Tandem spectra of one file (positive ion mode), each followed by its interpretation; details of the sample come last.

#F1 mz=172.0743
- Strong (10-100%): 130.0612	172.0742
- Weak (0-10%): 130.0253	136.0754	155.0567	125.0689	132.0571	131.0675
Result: Ion C6H10N3O3+, likely [M+H]+ of C6H9N3O3; structure open. (p = 0.83). Eluted at 9.4 min.
Peak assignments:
130.0612 = C4H8N3O2+
130.0253 = C3H4N3O3+

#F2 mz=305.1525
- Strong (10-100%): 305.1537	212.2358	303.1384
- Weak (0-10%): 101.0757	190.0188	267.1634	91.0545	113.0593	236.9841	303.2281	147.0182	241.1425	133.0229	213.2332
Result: Tentative composition C16H22ClN4+. This scan alone may not settle the call. Eluted at 10.0 min.

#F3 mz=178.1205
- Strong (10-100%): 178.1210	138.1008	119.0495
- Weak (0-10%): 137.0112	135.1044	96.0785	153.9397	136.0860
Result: Tentative composition C9H17NNaO+. This scan alone may not settle the call. Eluted at 9.6 min.

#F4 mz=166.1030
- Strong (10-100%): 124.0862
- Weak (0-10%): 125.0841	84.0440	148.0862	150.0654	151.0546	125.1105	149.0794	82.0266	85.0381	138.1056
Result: No confident formula. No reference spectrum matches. Eluted at 9.8 min.

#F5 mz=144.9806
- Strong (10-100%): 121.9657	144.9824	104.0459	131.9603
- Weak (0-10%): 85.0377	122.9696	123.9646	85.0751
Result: Tentative composition C2H7ClO3P+. This scan alone may not settle the call. Some main peaks are unassigned, so the spectrum may be mixed. Eluted at 9.4 min.

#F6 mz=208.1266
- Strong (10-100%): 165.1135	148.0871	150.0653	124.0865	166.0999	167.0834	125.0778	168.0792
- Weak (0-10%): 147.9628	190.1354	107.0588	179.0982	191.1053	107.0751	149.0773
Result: Tentative composition C10H15N4O+. The selected precursor is its M+1 isotope peak. (p = 0.70). Eluted at 9.4 min.

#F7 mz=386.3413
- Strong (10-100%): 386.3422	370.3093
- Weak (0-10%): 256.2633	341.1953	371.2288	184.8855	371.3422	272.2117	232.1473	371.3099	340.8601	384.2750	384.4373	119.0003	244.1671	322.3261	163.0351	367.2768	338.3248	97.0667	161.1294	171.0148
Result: Tentative composition C26H44NO+. This scan alone may not settle the call. Eluted at 9.6 min.

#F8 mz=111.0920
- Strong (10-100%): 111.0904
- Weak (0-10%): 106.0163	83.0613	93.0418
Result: Composition C6H11N2+; not identified further. This scan alone may not settle the call. Eluted at 9.6 min.

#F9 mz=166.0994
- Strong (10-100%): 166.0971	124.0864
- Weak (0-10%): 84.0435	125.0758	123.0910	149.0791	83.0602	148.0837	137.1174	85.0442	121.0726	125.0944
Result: Ion C8H12N3O+, likely [M+H]+ of C8H11N3O; structure open. (p = 0.81). Eluted at 9.5 min.
Candidates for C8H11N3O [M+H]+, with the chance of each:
0.06 N-(2,4-diaminophenyl)acetamide, CC(=O)Nc1ccc(N)cc1N
0.05 CC(=O)Nc1ccc(C)c(N)n1 (in silico)
0.04 CC(=O)Nc1nc(N)ccc1C (in silico)
0.04 CC(=O)Nc1cc(C)cc(N)n1 (in silico)
0.81 not listed
Peak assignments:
166.0971 = C8H12N3O+ precursor
124.0864 = C6H10N3+
123.0910 = C7H11N2+
84.0435 = C4H6NO+
83.0602 = C4H7N2+

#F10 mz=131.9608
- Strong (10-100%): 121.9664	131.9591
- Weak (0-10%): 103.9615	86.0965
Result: Reads as inorganic or metal-containing ion. (p = 0.80). Eluted at 9.9 min.

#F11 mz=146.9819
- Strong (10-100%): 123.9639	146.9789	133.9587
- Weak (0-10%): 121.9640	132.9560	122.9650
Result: Reads as inorganic or metal-containing ion. (p = 0.80). Eluted at 10.0 min.

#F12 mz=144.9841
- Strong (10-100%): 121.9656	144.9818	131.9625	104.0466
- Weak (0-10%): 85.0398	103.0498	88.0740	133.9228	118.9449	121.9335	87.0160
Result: Tentative composition C5H2N2NaS+. This scan alone may not settle the call. Some main peaks are unassigned, so the spectrum may be mixed. Eluted at 9.5 min.

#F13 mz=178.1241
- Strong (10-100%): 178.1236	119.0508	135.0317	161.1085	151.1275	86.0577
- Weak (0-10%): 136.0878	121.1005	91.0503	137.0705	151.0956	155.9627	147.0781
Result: Mass differences fit C3H9N to 119.0508. No confident formula. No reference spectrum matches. Eluted at 9.7 min.

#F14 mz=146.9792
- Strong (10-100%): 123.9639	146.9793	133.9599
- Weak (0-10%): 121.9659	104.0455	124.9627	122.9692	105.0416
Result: Reads as inorganic or metal-containing ion. (p = 0.80). Eluted at 9.9 min.

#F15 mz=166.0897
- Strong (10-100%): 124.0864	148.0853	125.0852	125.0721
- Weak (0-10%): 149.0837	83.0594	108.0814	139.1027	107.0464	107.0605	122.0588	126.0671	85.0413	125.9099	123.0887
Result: No confident formula. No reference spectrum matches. Eluted at 10.0 min.

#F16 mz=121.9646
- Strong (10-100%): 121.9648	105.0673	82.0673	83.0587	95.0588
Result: Reads as inorganic or metal-containing ion. This scan alone may not settle the call. (p = 0.56). Eluted at 9.7 min.

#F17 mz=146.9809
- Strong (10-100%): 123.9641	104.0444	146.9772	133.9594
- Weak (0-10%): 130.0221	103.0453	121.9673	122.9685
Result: Reads as inorganic or metal-containing ion. (p = 0.80). Eluted at 9.4 min.

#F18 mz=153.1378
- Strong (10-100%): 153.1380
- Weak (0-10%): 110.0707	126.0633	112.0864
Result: Tentative composition C9H17N2+. This scan alone may not settle the call. Eluted at 9.7 min.

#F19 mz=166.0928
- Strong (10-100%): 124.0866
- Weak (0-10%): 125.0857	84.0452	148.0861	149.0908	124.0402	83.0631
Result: No confident formula. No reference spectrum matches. Eluted at 9.7 min.

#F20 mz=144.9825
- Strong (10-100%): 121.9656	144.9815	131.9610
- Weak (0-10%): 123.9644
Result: Reads as inorganic or metal-containing ion. (p = 0.80). Eluted at 10.0 min.

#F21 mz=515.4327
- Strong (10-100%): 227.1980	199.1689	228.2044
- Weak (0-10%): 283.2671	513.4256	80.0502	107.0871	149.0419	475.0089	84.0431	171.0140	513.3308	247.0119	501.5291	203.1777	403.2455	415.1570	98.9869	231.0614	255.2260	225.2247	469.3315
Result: Tentative composition C30H59O6+. This scan alone may not settle the call. Some main peaks are unassigned, so the spectrum may be mixed. Eluted at 9.3 min.

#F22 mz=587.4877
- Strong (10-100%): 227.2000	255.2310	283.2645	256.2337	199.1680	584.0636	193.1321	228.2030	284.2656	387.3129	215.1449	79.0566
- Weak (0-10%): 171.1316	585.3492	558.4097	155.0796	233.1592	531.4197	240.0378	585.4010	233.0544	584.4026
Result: Tentative composition C34H67O7+. This scan alone may not settle the call. (p = 0.81). Eluted at 9.7 min.
Peak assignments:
255.2310 = C16H31O2+
227.2000 = C14H27O2+
199.1680 = C12H23O2+

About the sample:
Sample origin: Homo sapiens
Mass spectrometer: maXis
Study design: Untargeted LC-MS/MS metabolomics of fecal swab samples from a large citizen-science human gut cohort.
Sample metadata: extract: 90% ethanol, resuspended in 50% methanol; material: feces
Dataset: AmericanGut3K dataset
Keywords: Fecal
